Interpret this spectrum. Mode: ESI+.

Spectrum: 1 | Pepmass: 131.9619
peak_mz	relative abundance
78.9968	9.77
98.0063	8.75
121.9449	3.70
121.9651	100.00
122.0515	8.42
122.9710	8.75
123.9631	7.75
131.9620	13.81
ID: Reads as inorganic or metal-containing ion. A better scan would help confirm this. Retention 740 s.

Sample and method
Organism: Citrus medica
Acquired on: maXis 4G
Study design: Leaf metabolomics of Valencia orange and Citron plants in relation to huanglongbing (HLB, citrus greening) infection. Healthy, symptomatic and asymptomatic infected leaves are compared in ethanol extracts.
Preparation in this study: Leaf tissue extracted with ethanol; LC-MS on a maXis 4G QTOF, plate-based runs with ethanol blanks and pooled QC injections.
Material: leaf
Extract: ethanol
Strain: Citron
Title: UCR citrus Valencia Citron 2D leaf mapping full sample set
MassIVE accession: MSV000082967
